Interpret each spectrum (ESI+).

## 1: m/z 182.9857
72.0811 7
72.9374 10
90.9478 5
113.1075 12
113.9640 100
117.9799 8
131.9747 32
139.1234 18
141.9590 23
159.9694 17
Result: Likely inorganic or metal-containing ion. tR 5.0 min.

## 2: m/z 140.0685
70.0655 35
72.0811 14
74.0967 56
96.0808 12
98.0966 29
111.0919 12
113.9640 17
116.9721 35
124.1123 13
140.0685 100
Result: Tentative composition C5H11NNaO2+. This spectrum alone may not be enough to confirm it. tR 6.0 min.

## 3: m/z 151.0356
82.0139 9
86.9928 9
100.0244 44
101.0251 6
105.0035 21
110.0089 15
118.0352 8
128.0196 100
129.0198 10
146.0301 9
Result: Reads as magnesium adduct ion (MgC5H7N2O2+). tR 5.3 min.

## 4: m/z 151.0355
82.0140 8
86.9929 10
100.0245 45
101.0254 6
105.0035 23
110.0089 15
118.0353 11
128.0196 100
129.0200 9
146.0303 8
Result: Reads as magnesium adduct ion (MgC5H7N2O2+). tR 4.9 min.

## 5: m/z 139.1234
56.9653 4
70.0654 5 C4H8N+ (C4H7N lost)
74.0967 15 C4H12N+ (C4H3N lost)
97.0761 5 C5H9N2+ (C3H6 lost)
98.0965 11 C6H12N+ (C2H3N lost)
111.0919 6 C6H11N2+ (C2H4 lost)
113.9640 3
116.9721 6
123.0555 3
139.1234 100 precursor
Result: Tentative composition C8H15N2+. A better scan would help confirm this. tR 4.9 min.

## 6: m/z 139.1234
56.9653 3
70.0655 5 C4H8N+ (C4H7N lost)
74.0967 24 C4H12N+ (C4H3N lost)
97.0761 5 C5H9N2+ (C3H6 lost)
98.0966 10 C6H12N+ (C2H3N lost)
111.0919 6 C6H11N2+ (C2H4 lost)
113.9640 3
116.9721 15
121.0399 3
139.1234 100 precursor
Result: Tentative composition C8H15N2+. A better scan would help confirm this. tR 5.8 min.

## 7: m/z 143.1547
72.0811 44 C4H10N+ (C4H9N lost)
79.0181 9
84.9599 30
86.0965 10 C5H12N+ (C3H7N lost)
98.0965 19 C6H12N+ (C2H7N lost)
100.1122 100 C6H14N+ (C2H5N lost)
103.9558 12
114.1155 66
121.9665 66
143.1546 20 precursor
Result: Likely formula C8H18N2 ([M+H]+, ion C8H19N2+). tR 5.0 min.

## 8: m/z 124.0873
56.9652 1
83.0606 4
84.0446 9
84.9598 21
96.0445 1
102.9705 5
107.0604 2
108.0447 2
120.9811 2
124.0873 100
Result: Tentative composition C6H10N3+. This spectrum alone may not be enough to confirm it. tR 5.7 min.

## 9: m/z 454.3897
95.0856 6 C7H11+
109.1014 9 C8H13+
147.1173 6 C11H15+
213.1642 7 C16H21+
253.1951 7
255.2107 6
365.3207 100 C27H41+ (H11NO4 lost)
366.3241 34
383.3312 49 C27H43O+ (H9NO3 lost)
384.3348 17
Result: [M+NH4]+ of C27H48O4; probably 5beta-cholestane-3alpha,7alpha,12alpha,26-tetrol, CC(CO)CCCC(C)C1CCC2C3C(O)CC4CC(O)CCC4(C)C3CC(O)C12C or a near isomer. Likely class: Steroids and steroid derivatives. tR 5.0 min.
Structure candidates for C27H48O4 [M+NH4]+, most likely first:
- Cholestane-3,7,12,25-tetrol, CC(CCCC(C)(C)O)C1CCC2C3C(O)CC4CC(O)CCC4(C)C3CC(O)C12C 11%
- 5beta-cholestane-3alpha,7alpha,12alpha,26-tetrol, CC(CO)CCCC(C)C1CCC2C3C(O)CC4CC(O)CCC4(C)C3CC(O)C12C 8%
- 5beta-cholestane-3alpha,7alpha,12alpha,24-tetrol, CC(C)C(O)CCC(C)C1CCC2C3C(O)CC4CC(O)CCC4(C)C3CC(O)C12C 5%
- 5beta-Cholestane-3alpha,7alpha,12alpha,23-tetrol, CC(C)CC(O)CC(C)C1CCC2C3C(O)CC4CC(O)CCC4(C)C3CC(O)C12C 3%
- something else 73%

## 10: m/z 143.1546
72.0811 50 C4H10N+ (C4H9N lost)
84.9599 37
86.0966 10 C5H12N+ (C3H7N lost)
98.0966 12 C6H12N+ (C2H7N lost)
100.1122 100 C6H14N+ (C2H5N lost)
102.9703 9
103.9558 10
114.1154 100
121.9664 39
143.1547 20 precursor
Result: Likely formula C8H18N2 ([M+H]+, ion C8H19N2+). tR 4.4 min.

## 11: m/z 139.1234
56.9654 3
70.0655 6 C4H8N+ (C4H7N lost)
74.0967 14 C4H12N+ (C4H3N lost)
97.0761 4 C5H9N2+ (C3H6 lost)
98.0966 10 C6H12N+ (C2H3N lost)
111.0918 5 C6H11N2+ (C2H4 lost)
113.9639 3
116.9722 6
123.0556 4
139.1234 100 precursor
Result: Tentative composition C8H15N2+. A better scan would help confirm this. tR 4.7 min.

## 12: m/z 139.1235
56.9653 5
70.0655 7 C4H8N+ (C4H7N lost)
74.0967 19 C4H12N+ (C4H3N lost)
97.0762 5 C5H9N2+ (C3H6 lost)
98.0966 9 C6H12N+ (C2H3N lost)
111.0918 4 C6H11N2+ (C2H4 lost)
113.9641 3
116.9721 7
124.1124 2
139.1234 100 precursor
Result: Tentative composition C8H15N2+. This spectrum alone may not be enough to confirm it. tR 5.1 min.

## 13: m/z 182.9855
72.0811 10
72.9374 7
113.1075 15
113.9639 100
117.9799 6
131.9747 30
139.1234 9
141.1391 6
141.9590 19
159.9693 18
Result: Likely inorganic or metal-containing ion. tR 4.6 min.

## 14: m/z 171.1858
72.0447 6
72.0811 7 C4H10N+ (C6H13N lost)
86.0965 7 C5H12N+ (C5H11N lost)
89.0710 9
100.1122 100 C6H14N+ (C4H9N lost)
101.1156 5
113.1075 11 C6H13N2+ (C4H10 lost)
128.1437 6 C8H18N+ (C2H5N lost)
142.1468 38
171.1859 11 precursor
Result: Likely formula C10H22N2 ([M+H]+, ion C10H23N2+). tR 4.9 min.
Structure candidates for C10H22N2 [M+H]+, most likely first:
- N,N,N',N'-tetraethylethene-1,2-diamine, CCN(C=CN(CC)CC)CC 17%
- something else 83%

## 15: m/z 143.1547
62.9295 12
72.0811 46 C4H10N+ (C4H9N lost)
84.9599 23
88.0233 12
98.0966 19 C6H12N+ (C2H7N lost)
100.1122 100 C6H14N+ (C2H5N lost)
103.9557 17
114.1154 59
121.9664 94
143.1546 16 precursor
Result: Likely formula C8H18N2 ([M+H]+, ion C8H19N2+). tR 5.3 min.

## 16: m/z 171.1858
72.0811 9 C4H10N+ (C6H13N lost)
86.0965 8 C5H12N+ (C5H11N lost)
88.9527 5
89.0710 6
100.1122 100 C6H14N+ (C4H9N lost)
101.1156 7
113.1075 16 C6H13N2+ (C4H10 lost)
128.1436 7 C8H18N+ (C2H5N lost)
142.1468 61
171.1857 15 precursor
Result: Likely formula C10H22N2 ([M+H]+, ion C10H23N2+). tR 4.5 min.
Structure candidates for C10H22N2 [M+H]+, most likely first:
- N,N,N',N'-tetraethylethene-1,2-diamine, CCN(C=CN(CC)CC)CC 17%
- something else 83%

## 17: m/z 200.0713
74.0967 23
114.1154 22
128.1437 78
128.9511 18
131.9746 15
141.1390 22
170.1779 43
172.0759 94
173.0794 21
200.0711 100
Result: Losses from the precursor: CO to 172.0759. tR 5.8 min.

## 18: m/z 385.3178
70.0655 14 C4H8N+
86.0966 65 C5H12N+
112.0872 12 C5H10N3+
115.0868 18 C5H11N2O+
158.0927 44 C6H12N3O2+
175.1194 19 C6H15N4O2+
350.3416 14
367.3683 46
368.3707 11
385.3175 100 precursor
Result: Likely formula C20H40N4O3 ([M+H]+, ion C20H41N4O3+). Likely class: Carboxylic acids and derivatives. tR 4.5 min.
Structure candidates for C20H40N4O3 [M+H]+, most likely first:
- C14:0 N-Acyl Arginine, CCCCCCCCCCCCCC(=O)NC(CCCN=C(N)N)C(=O)O 15%
- something else 85%

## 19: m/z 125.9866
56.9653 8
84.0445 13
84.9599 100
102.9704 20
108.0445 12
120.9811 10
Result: Reads as calcium adduct ion (CaC3H4NO2+). tR 5.4 min.

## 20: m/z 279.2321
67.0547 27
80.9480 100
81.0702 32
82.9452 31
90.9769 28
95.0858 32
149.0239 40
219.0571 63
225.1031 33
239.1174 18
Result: Composition C18H31O2+; not identified further. Much of the strong signal is not assigned to this ion. tR 4.5 min.

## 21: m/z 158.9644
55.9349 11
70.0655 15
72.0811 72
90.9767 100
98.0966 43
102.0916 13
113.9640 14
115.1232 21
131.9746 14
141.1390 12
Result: Likely inorganic or metal-containing ion. A better scan would help confirm this. tR 5.4 min.

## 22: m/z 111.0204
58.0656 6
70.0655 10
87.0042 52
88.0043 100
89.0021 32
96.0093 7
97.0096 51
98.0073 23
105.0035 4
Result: Unknown. tR 5.7 min.

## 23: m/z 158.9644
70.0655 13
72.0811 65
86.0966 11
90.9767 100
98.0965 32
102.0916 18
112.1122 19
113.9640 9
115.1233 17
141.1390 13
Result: No annotation. tR 5.7 min.

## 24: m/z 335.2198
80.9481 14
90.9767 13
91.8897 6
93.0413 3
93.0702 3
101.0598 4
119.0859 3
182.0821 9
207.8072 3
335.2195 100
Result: Small ions: 119.0859 C9H11+, 101.0598 C5H9O2+, 93.0702 C7H9+. tR 4.6 min.

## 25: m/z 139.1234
70.0654 5 C4H8N+ (C4H7N lost)
74.0967 22 C4H12N+ (C4H3N lost)
96.0808 3 C6H10N+ (C2H5N lost)
97.0761 6 C5H9N2+ (C3H6 lost)
98.0965 11 C6H12N+ (C2H3N lost)
111.0919 6 C6H11N2+ (C2H4 lost)
116.9721 11
121.0399 3
123.0555 3
139.1234 100 precursor
Result: Tentative composition C8H15N2+. A better scan would help confirm this. tR 6.0 min.

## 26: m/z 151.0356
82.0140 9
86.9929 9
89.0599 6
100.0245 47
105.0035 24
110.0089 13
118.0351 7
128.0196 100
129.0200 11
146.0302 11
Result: Reads as magnesium adduct ion (MgC5H7N2O2+). tR 5.5 min.

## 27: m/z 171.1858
72.0447 10
72.0810 7 C4H10N+ (C6H13N lost)
88.9528 6
89.0710 13
100.1122 100 C6H14N+ (C4H9N lost)
101.1156 4
113.1076 4 C6H13N2+ (C4H10 lost)
128.1437 5 C8H18N+ (C2H5N lost)
142.1469 24
171.1859 8 precursor
Result: Likely formula C10H22N2 ([M+H]+, ion C10H23N2+). tR 5.4 min.
Structure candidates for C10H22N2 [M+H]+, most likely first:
- N,N,N',N'-tetraethylethene-1,2-diamine, CCN(C=CN(CC)CC)CC 17%
- something else 83%

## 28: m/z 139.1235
56.9653 3
70.0655 7 C4H8N+ (C4H7N lost)
74.0967 23 C4H12N+ (C4H3N lost)
97.0762 3 C5H9N2+ (C3H6 lost)
98.0966 12 C6H12N+ (C2H3N lost)
111.0919 5 C6H11N2+ (C2H4 lost)
113.9640 3
116.9721 9
123.0556 3
139.1234 100 precursor
Result: Tentative composition C8H15N2+. This spectrum alone may not be enough to confirm it. tR 5.5 min.

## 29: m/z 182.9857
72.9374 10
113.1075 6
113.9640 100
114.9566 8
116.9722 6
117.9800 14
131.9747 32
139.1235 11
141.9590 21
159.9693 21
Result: Likely inorganic or metal-containing ion. tR 5.5 min.

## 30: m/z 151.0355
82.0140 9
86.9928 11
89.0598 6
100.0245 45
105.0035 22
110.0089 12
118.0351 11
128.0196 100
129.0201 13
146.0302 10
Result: Reads as magnesium adduct ion (MgC5H7N2O2+). tR 4.5 min.

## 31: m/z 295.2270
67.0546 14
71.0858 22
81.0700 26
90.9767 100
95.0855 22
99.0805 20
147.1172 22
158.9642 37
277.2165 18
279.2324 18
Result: Likely formula C18H30O3 ([M+H]+, ion C18H31O3+). tR 5.7 min.

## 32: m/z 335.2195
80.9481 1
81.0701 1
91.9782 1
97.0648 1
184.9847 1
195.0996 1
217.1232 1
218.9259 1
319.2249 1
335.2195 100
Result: Tentative composition C18H32NaO4+. tR 4.9 min.

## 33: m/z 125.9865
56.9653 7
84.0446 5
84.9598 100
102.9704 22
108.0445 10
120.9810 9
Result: Reads as calcium adduct ion (CaC3H4NO2+). tR 4.5 min.

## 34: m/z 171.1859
72.0447 7
86.0965 6 C5H12N+ (C5H11N lost)
88.9527 6
89.0711 13
100.1122 100 C6H14N+ (C4H9N lost)
101.1156 6
113.1077 7 C6H13N2+ (C4H10 lost)
128.1438 6 C8H18N+ (C2H5N lost)
142.1469 21
171.1858 11 precursor
Result: Likely formula C10H22N2 ([M+H]+, ion C10H23N2+). tR 5.2 min.
Structure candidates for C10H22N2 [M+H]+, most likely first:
- N,N,N',N'-tetraethylethene-1,2-diamine, CCN(C=CN(CC)CC)CC 17%
- something else 83%

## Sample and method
Source: Homo sapiens
Acquired on: Q Exactive
Preparation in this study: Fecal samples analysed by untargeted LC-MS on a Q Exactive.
Material: feces
Clinical group: inflammatory bowel disease
Title: IBD Stool Samples Metabolomics
